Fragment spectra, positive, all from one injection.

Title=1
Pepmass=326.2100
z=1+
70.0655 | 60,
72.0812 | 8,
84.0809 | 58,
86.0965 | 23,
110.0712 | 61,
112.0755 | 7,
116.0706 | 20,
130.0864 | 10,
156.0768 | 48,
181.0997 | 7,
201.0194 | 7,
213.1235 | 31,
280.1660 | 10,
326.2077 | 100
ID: By mass alone: 130.0864 C6H12NO2+, 116.0706 C5H10NO2+, 110.0712 C5H8N3+, 86.0965 C5H12N+, 84.0809 C5H10N+, 72.0812 C4H10N+, 70.0655 C4H8N+. No formula scored well. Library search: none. RT 33 s.

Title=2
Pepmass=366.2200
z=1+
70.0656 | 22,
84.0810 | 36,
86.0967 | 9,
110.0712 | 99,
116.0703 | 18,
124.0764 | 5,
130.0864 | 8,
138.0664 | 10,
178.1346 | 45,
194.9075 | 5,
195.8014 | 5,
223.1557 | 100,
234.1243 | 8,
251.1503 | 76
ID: By mass alone: 130.0864 C6H12NO2+, 116.0703 C5H10NO2+, 110.0712 C5H8N3+, 86.0967 C5H12N+, 84.0810 C5H10N+, 70.0656 C4H8N+. No formula scored well. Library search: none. RT 36 s.

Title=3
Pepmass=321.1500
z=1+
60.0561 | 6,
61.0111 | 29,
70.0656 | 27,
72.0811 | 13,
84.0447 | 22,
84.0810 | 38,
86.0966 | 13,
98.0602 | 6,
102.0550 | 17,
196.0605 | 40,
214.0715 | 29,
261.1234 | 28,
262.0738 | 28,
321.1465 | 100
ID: By mass alone: 102.0550 C4H8NO2+, 98.0602 C5H8NO+, 86.0966 C5H12N+, 84.0810 C5H10N+, 84.0447 C4H6NO+, 72.0811 C4H10N+, 70.0656 C4H8N+. No formula scored well. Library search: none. RT 27 s.

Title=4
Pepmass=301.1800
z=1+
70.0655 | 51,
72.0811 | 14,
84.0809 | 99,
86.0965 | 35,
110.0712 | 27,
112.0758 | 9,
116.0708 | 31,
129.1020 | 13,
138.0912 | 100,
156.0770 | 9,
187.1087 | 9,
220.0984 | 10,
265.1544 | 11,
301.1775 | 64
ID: By mass alone: 112.0758 C6H10NO+, 110.0712 C5H8N3+, 86.0965 C5H12N+, 84.0809 C5H10N+, 72.0811 C4H10N+, 70.0655 C4H8N+. No formula scored well. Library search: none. RT 34 s.

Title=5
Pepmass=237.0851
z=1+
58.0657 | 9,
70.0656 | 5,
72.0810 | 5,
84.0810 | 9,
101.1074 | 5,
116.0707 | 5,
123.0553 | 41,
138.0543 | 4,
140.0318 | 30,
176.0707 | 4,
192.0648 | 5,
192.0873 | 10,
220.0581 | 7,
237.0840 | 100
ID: Tentative composition C9H14N2NaO4+. (p = 0.74). RT 28 s.
Peak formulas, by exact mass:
237.0840 C9H14N2NaO4+ precursor
220.0581 C9H11NNaO4+ loss of NH3
140.0318 C4H7NNaO3+ loss of C5H7NO
138.0543 C7H8NO2+ loss of C2H6NNaO2
123.0553 C6H7N2O+
116.0707 C5H10NO2+
101.1074 C5H13N2+
84.0810 C5H10N+
72.0810 C4H10N+
70.0656 C4H8N+
58.0657 C3H8N+

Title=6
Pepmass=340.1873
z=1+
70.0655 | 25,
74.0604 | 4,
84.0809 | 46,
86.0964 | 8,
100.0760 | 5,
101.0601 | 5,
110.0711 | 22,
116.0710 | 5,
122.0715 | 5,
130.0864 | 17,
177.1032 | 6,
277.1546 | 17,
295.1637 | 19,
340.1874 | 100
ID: Tentative composition C16H26N3O5+. (p = 0.83). RT 29 s.
Peak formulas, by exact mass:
340.1874 C16H26N3O5+ precursor
277.1546 C15H21N2O3+ loss of CH5NO2
177.1032 C10H13N2O+
130.0864 C6H12NO2+
122.0715 C6H8N3+
116.0710 C5H10NO2+
110.0711 C5H8N3+
101.0601 C5H9O2+
100.0760 C5H10NO+
86.0964 C5H12N+
84.0809 C5H10N+
74.0604 C3H8NO+
70.0655 C4H8N+

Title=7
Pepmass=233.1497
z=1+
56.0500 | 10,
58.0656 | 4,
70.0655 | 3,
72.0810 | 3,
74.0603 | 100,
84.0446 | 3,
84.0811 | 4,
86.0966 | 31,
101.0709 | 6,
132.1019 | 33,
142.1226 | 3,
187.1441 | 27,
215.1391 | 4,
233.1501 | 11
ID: Ion C10H21N2O4+, likely [M+H]+ of C10H20N2O4; structure open. Class: Carboxylic acids and derivatives. (p = 0.99). RT 32 s.
Peak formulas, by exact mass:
233.1501 C10H21N2O4+ precursor
215.1391 C10H19N2O3+ loss of H2O
187.1441 C9H19N2O2+ loss of CH2O2
132.1019 C6H14NO2+
101.0709 C4H9N2O+
86.0966 C5H12N+
74.0603 C3H8NO+
58.0656 C3H8N+
56.0500 C3H6N+
Possible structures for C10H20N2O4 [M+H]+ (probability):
Threonylleucine, CC(C)CC(NC(=O)C(N)C(C)O)C(=O)O, p=0.30
Thr-Ile, CCC(C)C(NC(=O)C(N)C(C)O)C(=O)O, p=0.10
other, p=0.60

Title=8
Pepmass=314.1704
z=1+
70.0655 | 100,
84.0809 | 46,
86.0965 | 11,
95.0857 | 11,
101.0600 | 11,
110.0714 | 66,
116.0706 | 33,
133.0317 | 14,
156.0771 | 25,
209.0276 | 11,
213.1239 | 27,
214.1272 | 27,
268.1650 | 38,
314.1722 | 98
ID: Tentative composition C14H24N3O5+. Another ion of the same compound would help confirm this. (p = 0.54). RT 35 s.
Peak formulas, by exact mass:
314.1722 C14H24N3O5+ precursor
268.1650 C13H22N3O3+ loss of CH2O2
213.1239 C10H17N2O3+
156.0771 C6H10N3O2+
116.0706 C5H10NO2+
110.0714 C5H8N3+
101.0600 C5H9O2+
95.0857 C7H11+
86.0965 C5H12N+
84.0809 C5H10N+
70.0655 C4H8N+

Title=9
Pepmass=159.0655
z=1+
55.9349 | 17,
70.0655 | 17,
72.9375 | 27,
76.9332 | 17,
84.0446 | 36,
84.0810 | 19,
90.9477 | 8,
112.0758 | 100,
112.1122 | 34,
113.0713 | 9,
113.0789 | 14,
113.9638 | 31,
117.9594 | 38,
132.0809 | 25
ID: By mass alone: 113.0713 C5H9N2O+, 84.0446 C4H6NO+. No formula scored well. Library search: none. RT 35 s.

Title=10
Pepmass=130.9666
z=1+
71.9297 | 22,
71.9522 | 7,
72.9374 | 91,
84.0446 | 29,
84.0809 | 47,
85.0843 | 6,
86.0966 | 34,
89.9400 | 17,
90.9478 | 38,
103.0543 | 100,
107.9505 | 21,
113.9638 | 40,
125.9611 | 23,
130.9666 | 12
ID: Reads as iron adduct ion (FeC2H5NO2+). (p = 0.97). RT 35 s.

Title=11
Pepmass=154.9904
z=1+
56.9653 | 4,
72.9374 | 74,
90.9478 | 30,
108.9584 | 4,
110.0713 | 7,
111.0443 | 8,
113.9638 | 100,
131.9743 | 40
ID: Reads as inorganic or metal-containing ion. (p = 0.80). RT 37 s.

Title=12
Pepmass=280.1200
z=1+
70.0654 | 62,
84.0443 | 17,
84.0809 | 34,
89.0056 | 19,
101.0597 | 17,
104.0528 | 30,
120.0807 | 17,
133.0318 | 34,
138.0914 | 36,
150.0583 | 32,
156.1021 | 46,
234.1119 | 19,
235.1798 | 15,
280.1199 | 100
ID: Tentative composition C11H22NO5S+. (p = 0.64). RT 28 s.
Peak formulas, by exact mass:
280.1199 C11H22NO5S+ precursor
156.1021 C8H14NO2+
150.0583 C5H12NO2S+
138.0914 C8H12NO+
133.0318 C5H9O2S+
120.0807 C8H10N+
104.0528 C4H10NS+
101.0597 C5H9O2+
89.0056 C3H5OS+
84.0809 C5H10N+
84.0443 C4H6NO+
70.0654 C4H8N+

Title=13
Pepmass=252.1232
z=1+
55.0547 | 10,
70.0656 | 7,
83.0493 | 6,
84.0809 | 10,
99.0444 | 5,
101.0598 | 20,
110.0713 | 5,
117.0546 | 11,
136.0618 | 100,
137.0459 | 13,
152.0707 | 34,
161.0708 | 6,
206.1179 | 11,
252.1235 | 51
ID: Ion C13H18NO4+, likely [M+H]+ of C13H17NO4; structure open. RT 28 s.

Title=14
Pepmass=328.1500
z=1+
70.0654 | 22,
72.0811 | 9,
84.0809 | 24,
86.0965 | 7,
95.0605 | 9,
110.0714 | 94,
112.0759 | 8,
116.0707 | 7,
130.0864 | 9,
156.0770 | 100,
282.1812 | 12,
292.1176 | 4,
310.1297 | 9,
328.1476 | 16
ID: Tentative composition C14H22N3O6+. (p = 0.61). RT 30 s.
Peak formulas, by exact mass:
328.1476 C14H22N3O6+ precursor
156.0770 C6H10N3O2+
130.0864 C6H12NO2+
116.0707 C5H10NO2+
110.0714 C5H8N3+
95.0605 C5H7N2+
86.0965 C5H12N+
84.0809 C5H10N+
72.0811 C4H10N+
70.0654 C4H8N+

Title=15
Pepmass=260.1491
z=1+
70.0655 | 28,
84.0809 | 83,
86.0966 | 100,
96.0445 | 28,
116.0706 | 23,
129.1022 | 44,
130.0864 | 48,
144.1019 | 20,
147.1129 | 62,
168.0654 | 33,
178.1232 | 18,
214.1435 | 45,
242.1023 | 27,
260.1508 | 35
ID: Tentative composition C12H22NO5+. (p = 0.74). RT 30 s.
Peak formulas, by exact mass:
260.1508 C12H22NO5+ precursor
214.1435 C11H20NO3+ loss of CH2O2
178.1232 C11H16NO+ loss of CH6O4
144.1019 C7H14NO2+
130.0864 C6H12NO2+
116.0706 C5H10NO2+
96.0445 C5H6NO+
86.0966 C5H12N+
84.0809 C5H10N+
70.0655 C4H8N+

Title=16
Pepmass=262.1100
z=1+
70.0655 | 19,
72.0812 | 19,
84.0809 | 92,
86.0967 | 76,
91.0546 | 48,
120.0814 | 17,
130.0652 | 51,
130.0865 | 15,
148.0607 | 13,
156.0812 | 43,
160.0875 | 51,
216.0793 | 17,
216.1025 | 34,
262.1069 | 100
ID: Tentative composition C14H16NO4+. (p = 0.77). RT 33 s.
Peak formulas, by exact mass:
262.1069 C14H16NO4+ precursor
216.1025 C13H14NO2+ loss of CH2O2
216.0793 C13H12O3+•
160.0875 C11H12O+•
156.0812 C11H10N+
148.0607 C5H10NO4+
130.0865 C6H12NO2+
130.0652 C9H8N+
120.0814 C8H10N+
91.0546 C7H7+
84.0809 C5H10N+
72.0812 C4H10N+
70.0655 C4H8N+

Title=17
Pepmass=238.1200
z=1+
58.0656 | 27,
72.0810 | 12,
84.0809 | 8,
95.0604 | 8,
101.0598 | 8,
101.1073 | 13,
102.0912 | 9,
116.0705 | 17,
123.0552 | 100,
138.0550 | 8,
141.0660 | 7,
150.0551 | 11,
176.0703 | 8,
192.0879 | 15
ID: By mass alone: 141.0660 C6H9N2O2+, 138.0550 C7H8NO2+, 116.0705 C5H10NO2+, 101.1073 C5H13N2+, 101.0598 C5H9O2+, 95.0604 C5H7N2+, 84.0809 C5H10N+, 72.0810 C4H10N+, 58.0656 C3H8N+. No formula scored well. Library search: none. RT 27 s.

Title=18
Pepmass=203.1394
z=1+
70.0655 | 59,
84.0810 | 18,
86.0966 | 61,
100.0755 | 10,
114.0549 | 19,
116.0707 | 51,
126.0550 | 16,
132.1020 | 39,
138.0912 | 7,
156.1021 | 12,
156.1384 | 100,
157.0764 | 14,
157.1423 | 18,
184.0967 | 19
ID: Ion C9H19N2O3+, likely [M+H]+ of C9H18N2O3; structure open. This scan alone may not settle the call. (p = 0.73). RT 37 s.
Peak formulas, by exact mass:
156.1021 C8H14NO2+ loss of CH5NO
138.0912 C8H12NO+ loss of CH7NO2
132.1020 C6H14NO2+ loss of C3H5NO
126.0550 C6H8NO2+ loss of C3H11NO
116.0707 C5H10NO2+ loss of C4H9NO
114.0549 C5H8NO2+ loss of C4H11NO
100.0755 C5H10NO+
86.0966 C5H12N+
84.0810 C5H10N+
70.0655 C4H8N+
Possible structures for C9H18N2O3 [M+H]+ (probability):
Ala-Leu, CC(C)CC(NC(=O)C(C)N)C(=O)O, p=0.05
2-(3-aminopropanoylamino)-3-methylpentanoic acid, CCC(C)C(NC(=O)CCN)C(=O)O, p=0.04
Ala-Ile, CCC(C)C(NC(=O)C(C)N)C(=O)O, p=0.03
other, p=0.88

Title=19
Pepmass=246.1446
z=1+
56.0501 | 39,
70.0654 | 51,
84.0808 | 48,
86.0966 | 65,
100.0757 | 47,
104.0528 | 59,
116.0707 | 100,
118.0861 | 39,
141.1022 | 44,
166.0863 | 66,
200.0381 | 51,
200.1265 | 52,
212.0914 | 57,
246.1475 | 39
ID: Ion C10H20N3O4+, likely [M+H]+ of C10H19N3O4; structure open. Class: Carboxylic acids and derivatives. (p = 0.90). RT 34 s.
Peak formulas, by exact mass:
246.1475 C10H20N3O4+ precursor
166.0863 C9H12NO2+ loss of CH8N2O2
141.1022 C7H13N2O+
118.0861 C5H12NO2+
116.0707 C5H10NO2+
100.0757 C5H10NO+
86.0966 C5H12N+
84.0808 C5H10N+
70.0654 C4H8N+
56.0501 C3H6N+
Possible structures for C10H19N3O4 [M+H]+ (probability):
Asparaginyl-Isoleucine, CCC(C)C(NC(=O)C(N)CC(N)=O)C(=O)O, p=0.07
Asn-Leu, CC(C)CC(NC(=O)C(N)CC(N)=O)C(=O)O, p=0.05
other, p=0.88

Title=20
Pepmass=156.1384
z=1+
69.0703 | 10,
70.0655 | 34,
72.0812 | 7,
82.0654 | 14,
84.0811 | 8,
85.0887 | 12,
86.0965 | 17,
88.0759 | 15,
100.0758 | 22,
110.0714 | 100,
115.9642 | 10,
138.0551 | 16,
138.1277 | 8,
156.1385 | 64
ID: Ion formula C9H18NO+; adduct and structure open. RT 30 s.

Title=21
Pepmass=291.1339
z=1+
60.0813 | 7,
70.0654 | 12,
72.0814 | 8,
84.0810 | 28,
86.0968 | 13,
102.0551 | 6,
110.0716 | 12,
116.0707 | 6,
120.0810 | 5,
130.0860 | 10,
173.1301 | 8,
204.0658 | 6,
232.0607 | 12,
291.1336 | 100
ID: Tentative composition C15H19N2O4+. (p = 0.59). RT 35 s.
Peak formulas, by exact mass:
291.1336 C15H19N2O4+ precursor
232.0607 C12H10NO4+ loss of C3H9N
204.0658 C11H10NO3+ loss of C4H9NO
130.0860 C6H12NO2+
120.0810 C8H10N+
116.0707 C5H10NO2+
102.0551 C4H8NO2+
86.0968 C5H12N+
84.0810 C5H10N+
72.0814 C4H10N+
70.0654 C4H8N+
60.0813 C3H10N+

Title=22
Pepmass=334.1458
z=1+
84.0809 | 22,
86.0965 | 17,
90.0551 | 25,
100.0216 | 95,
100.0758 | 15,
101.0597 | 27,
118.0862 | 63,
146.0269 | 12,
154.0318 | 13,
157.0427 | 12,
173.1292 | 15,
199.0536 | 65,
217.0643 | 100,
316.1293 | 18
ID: By mass alone: 118.0862 C5H12NO2+, 101.0597 C5H9O2+, 100.0758 C5H10NO+, 90.0551 C3H8NO2+, 86.0965 C5H12N+, 84.0809 C5H10N+. No formula scored well. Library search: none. RT 28 s.

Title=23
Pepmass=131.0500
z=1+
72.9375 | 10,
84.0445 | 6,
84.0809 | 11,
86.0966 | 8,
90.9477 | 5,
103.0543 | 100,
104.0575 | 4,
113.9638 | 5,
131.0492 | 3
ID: Precursor loses CO to 103.0543. By mass alone: 103.0543 C8H7+, 84.0809 C5H10N+. No formula scored well. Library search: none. RT 30 s.

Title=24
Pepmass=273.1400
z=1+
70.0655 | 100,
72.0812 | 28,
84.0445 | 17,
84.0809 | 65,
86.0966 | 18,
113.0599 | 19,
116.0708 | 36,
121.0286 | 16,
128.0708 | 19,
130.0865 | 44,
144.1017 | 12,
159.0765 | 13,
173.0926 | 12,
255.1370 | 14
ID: By mass alone: 130.0865 C6H12NO2+, 128.0708 C6H10NO2+, 116.0708 C5H10NO2+, 86.0966 C5H12N+, 84.0809 C5H10N+, 84.0445 C4H6NO+, 72.0812 C4H10N+, 70.0655 C4H8N+. No formula scored well. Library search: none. RT 27 s.

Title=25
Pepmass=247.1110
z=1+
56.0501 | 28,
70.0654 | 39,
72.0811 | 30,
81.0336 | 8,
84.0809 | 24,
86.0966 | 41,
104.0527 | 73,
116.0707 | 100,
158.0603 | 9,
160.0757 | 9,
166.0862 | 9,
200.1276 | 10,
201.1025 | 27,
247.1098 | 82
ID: [M+H]+ of C10H18N2O3S; probably Methionylproline, CSCCC(N)C(=O)N1CCCC1C(=O)O or a near isomer. Class: Carboxylic acids and derivatives. (p = 0.74). RT 36 s.
Peak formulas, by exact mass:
247.1098 C10H19N2O3S+ precursor
200.1276 C10H18NO3+ loss of HNS
166.0862 C9H12NO2+ loss of CH7NOS
160.0757 C10H10NO+ loss of H9NO2S
116.0707 C5H10NO2+
104.0527 C4H10NS+
86.0966 C5H12N+
84.0809 C5H10N+
81.0336 C5H5O+
72.0811 C4H10N+
70.0654 C4H8N+
56.0501 C3H6N+
Possible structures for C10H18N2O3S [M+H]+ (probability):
Methionylproline, CSCCC(N)C(=O)N1CCCC1C(=O)O, p=0.74
other, p=0.26

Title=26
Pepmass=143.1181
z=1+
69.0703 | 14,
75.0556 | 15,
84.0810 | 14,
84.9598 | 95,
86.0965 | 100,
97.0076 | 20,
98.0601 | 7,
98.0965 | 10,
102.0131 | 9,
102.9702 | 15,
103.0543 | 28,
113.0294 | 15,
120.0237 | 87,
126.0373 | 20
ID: Ion C7H15N2O+, likely [M+H]+ of C7H14N2O; structure open. Much of the strong signal is not assigned to this ion. RT 34 s.

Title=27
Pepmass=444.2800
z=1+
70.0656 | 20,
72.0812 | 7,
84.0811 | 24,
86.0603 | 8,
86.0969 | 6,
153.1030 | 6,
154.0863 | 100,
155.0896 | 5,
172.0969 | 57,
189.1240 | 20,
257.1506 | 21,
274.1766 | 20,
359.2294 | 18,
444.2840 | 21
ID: By mass alone: 172.0969 C8H14NO3+, 154.0863 C8H12NO2+, 153.1030 C8H13N2O+, 86.0969 C5H12N+, 86.0603 C4H8NO+, 84.0811 C5H10N+, 72.0812 C4H10N+, 70.0656 C4H8N+. No formula scored well. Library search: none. RT 33 s.

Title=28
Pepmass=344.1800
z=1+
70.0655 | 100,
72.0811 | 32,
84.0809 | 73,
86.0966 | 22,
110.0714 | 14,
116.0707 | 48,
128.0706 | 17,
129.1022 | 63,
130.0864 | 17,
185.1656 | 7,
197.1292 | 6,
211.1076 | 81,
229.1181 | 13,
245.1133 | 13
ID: Ion C15H26N3O6+, likely [M+H]+ of C15H25N3O6; structure open. (p = 0.71). RT 27 s.
Peak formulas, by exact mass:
245.1133 C10H17N2O5+ loss of C5H9NO
229.1181 C10H17N2O4+
211.1076 C10H15N2O3+
197.1292 C10H17N2O2+
185.1656 C10H21N2O+
130.0864 C6H12NO2+
129.1022 C6H13N2O+
128.0706 C6H10NO2+
116.0707 C5H10NO2+
110.0714 C5H8N3+
86.0966 C5H12N+
84.0809 C5H10N+
72.0811 C4H10N+
70.0655 C4H8N+

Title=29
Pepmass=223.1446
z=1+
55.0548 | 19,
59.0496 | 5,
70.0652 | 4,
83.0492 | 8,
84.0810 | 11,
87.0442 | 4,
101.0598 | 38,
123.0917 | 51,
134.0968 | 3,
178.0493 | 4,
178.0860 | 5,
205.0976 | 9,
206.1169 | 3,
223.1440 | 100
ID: Tentative composition C12H19N2O2+. (p = 0.64). RT 32 s.
Peak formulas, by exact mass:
223.1440 C12H19N2O2+ precursor
206.1169 C12H16NO2+ loss of NH3
178.0860 C10H12NO2+ loss of C2H7N
134.0968 C9H12N+ loss of C3H7NO2
123.0917 C7H11N2+
101.0598 C5H9O2+
87.0442 C4H7O2+
84.0810 C5H10N+
83.0492 C5H7O+
70.0652 C4H8N+
59.0496 C3H7O+
55.0548 C4H7+

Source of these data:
Organism or sample type: Mus musculus
MS platform: Q Exactive
Material: stool
Treatment: MV
Strain: C57BL/6N
Latitude and longitude as deposited: 42.06 N, 87.67 W
Method: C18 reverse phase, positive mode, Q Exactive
Sleep: sleep deprivation
Extract: methanol-water (1:1)
Time: necropsy
Dataset: ONR Primary - Stool
Tags: sleep, GNPS, ONR, Stool, Metabolomics
